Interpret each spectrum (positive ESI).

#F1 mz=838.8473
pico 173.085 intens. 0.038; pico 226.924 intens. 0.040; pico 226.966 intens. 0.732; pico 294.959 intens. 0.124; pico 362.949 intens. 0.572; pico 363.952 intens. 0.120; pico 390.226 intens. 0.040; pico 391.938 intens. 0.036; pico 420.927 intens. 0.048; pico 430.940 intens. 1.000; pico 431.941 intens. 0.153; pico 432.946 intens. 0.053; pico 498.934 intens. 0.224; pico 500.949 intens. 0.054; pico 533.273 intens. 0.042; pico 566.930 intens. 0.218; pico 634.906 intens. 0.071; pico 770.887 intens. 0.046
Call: Likely salt cluster ion: C12H12O24Na13+. A better scan would help confirm this. It comes off at 12.4 min.

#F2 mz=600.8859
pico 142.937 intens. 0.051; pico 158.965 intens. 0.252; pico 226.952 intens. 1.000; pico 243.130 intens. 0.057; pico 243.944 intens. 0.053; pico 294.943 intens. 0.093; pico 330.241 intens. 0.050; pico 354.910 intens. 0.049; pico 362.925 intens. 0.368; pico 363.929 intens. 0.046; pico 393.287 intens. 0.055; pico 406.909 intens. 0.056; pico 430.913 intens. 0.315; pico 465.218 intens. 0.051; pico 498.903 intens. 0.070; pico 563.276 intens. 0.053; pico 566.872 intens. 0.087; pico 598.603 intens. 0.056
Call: Likely inorganic or metal-containing ion. It comes off at 12.3 min.

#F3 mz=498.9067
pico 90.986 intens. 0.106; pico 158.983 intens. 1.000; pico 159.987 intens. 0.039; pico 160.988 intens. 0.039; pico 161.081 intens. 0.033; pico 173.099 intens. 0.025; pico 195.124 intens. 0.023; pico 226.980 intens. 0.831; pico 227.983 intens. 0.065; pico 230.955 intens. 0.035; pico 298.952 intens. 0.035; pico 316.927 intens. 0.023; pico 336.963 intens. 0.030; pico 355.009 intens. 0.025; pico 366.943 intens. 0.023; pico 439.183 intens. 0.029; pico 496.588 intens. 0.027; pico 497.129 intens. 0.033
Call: Likely inorganic or metal-containing ion. A better scan would help confirm this. It comes off at 12.5 min.

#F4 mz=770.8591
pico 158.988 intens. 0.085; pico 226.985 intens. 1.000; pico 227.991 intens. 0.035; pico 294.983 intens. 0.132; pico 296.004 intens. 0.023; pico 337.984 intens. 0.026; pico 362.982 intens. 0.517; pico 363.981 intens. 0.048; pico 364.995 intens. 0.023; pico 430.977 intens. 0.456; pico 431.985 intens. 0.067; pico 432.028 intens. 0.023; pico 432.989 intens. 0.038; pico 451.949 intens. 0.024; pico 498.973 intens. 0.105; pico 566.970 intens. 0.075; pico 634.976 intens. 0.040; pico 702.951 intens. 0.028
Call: Likely salt cluster ion: C11H7O18F6Na10+. A better scan would help confirm this. It comes off at 12.6 min.

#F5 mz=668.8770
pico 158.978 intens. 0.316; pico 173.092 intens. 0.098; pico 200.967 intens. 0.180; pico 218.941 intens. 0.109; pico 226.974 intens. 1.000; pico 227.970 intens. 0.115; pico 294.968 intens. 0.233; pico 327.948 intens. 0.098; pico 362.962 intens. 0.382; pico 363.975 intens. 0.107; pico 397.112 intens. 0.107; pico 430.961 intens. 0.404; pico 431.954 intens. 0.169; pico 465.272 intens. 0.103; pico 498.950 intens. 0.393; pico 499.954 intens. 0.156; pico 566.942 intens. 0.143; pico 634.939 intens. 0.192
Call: Likely inorganic or metal-containing ion. A better scan would help confirm this. It comes off at 12.5 min.

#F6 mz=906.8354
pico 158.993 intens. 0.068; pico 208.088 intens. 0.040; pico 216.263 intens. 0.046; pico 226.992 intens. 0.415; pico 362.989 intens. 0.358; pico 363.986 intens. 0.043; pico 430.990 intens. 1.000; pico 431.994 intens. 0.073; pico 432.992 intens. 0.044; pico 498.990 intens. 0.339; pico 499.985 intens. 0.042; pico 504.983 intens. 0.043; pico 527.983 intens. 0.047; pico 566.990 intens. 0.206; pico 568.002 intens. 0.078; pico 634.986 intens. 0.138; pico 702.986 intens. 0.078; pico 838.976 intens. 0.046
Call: Likely salt cluster ion: C13H13O26Na14+. A better scan would help confirm this. It comes off at 12.1 min.

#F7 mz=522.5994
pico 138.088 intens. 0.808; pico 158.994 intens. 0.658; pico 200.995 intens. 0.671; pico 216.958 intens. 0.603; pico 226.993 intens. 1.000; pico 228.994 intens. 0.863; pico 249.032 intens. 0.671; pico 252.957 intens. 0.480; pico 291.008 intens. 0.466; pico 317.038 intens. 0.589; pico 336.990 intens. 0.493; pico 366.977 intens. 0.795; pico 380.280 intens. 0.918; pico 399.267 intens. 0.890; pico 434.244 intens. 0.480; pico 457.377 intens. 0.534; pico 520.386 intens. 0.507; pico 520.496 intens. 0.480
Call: Tentative composition C36H76N+. A better scan would help confirm this. It comes off at 12.2 min.

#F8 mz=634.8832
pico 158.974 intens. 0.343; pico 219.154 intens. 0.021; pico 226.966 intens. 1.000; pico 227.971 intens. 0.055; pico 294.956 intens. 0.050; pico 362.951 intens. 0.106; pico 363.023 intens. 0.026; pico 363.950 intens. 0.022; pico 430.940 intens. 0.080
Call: Likely inorganic or metal-containing ion. It comes off at 12.4 min.

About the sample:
Species named by the depositors: Scleractinia
Acquired on: maXis
Preparation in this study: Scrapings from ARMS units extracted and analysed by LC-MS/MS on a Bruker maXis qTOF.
Sample: setting: coral reef with pH gradient, Papua New Guinea; method: maXis qTOF LC-MS; material: ARMS unit scrapings
Title: Papua New Guinea pH gradient ARMS
Tags: marine, coral, ARMS
Repository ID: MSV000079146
